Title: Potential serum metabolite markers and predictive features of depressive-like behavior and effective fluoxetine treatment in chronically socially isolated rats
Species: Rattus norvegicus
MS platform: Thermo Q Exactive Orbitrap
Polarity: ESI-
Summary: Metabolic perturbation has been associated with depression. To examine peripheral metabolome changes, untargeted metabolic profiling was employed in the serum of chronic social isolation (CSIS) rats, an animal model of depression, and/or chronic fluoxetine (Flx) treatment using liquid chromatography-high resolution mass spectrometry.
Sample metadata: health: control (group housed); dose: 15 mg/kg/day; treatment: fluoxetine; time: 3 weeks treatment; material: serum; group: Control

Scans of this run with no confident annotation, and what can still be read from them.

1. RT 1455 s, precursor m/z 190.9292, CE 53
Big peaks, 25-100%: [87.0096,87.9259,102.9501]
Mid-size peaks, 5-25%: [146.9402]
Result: Reads as inorganic or metal-containing ion.

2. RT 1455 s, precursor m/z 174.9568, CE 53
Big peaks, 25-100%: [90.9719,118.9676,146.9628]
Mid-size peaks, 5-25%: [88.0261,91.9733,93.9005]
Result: Reads as inorganic or metal-containing ion. This scan alone may not settle the call.

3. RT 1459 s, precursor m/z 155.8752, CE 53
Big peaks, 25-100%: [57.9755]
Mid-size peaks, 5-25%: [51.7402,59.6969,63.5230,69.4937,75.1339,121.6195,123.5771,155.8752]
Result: Reads as inorganic or metal-containing ion. This scan alone may not settle the call.

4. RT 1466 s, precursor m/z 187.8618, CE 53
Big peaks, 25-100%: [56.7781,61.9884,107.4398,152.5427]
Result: Reads as inorganic or metal-containing ion. This scan alone may not settle the call.

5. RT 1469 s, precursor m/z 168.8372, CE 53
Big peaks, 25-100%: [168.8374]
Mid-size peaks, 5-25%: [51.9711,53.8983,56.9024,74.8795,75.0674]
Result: Reads as inorganic or metal-containing ion.

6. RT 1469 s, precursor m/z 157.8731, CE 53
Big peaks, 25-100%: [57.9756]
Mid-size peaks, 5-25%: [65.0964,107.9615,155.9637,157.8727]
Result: Reads as inorganic or metal-containing ion.

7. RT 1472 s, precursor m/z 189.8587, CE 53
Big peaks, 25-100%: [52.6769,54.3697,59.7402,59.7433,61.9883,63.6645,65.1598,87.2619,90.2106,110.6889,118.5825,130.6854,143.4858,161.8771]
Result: Reads as inorganic or metal-containing ion. This scan alone may not settle the call.

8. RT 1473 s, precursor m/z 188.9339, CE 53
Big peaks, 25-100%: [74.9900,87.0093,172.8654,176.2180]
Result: Reads as inorganic or metal-containing ion. This scan alone may not settle the call. The spectrum may be mixed.

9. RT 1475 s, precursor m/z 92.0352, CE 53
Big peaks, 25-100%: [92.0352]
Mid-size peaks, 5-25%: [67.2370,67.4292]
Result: Ion formula C2H6NO3-; adduct and structure open. This scan alone may not settle the call.

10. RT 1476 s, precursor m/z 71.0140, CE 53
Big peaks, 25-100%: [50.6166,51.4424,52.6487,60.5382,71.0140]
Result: Ion formula probably C3H3O2-. This ion alone may not settle the call. Much of the strong signal is not assigned to this ion.

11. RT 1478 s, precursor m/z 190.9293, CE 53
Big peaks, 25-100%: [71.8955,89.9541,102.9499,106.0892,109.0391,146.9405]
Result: Reads as inorganic or metal-containing ion.

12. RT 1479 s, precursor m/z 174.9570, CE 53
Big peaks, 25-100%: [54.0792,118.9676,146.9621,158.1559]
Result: Reads as inorganic or metal-containing ion.

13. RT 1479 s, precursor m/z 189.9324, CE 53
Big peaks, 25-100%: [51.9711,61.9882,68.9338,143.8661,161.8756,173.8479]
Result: Reads as inorganic or metal-containing ion. The spectrum may be mixed.

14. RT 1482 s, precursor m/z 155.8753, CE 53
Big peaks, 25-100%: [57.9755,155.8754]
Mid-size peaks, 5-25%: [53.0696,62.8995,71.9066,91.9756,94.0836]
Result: Reads as inorganic or metal-containing ion.

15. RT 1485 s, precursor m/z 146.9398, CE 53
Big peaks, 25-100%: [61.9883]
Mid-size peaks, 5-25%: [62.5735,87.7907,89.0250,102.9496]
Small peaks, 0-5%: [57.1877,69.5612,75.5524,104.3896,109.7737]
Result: Reads as inorganic or metal-containing ion. This scan alone may not settle the call. The spectrum may be mixed.

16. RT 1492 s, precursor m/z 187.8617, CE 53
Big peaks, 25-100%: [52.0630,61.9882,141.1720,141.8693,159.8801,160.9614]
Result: Reads as inorganic or metal-containing ion. This scan alone may not settle the call.

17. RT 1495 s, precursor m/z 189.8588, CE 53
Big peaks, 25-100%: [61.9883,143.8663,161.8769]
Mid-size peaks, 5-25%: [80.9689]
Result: Reads as inorganic or metal-containing ion. This scan alone may not settle the call.

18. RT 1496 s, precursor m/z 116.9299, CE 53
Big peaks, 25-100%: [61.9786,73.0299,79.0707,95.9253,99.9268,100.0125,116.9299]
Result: Reads as inorganic or metal-containing ion. This scan alone may not settle the call. The spectrum may be mixed.

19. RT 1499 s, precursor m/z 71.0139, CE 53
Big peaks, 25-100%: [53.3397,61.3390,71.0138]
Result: Ion formula probably C3H3O2-. This ion alone may not settle the call.

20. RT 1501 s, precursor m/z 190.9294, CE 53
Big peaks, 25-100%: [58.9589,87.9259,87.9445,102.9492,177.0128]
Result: Reads as inorganic or metal-containing ion.

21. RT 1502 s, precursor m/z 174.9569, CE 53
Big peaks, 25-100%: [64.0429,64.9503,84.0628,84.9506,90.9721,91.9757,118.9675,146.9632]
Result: Reads as inorganic or metal-containing ion.

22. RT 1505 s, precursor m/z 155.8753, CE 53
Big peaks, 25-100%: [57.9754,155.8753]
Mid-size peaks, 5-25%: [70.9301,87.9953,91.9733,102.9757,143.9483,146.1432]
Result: Reads as inorganic or metal-containing ion.
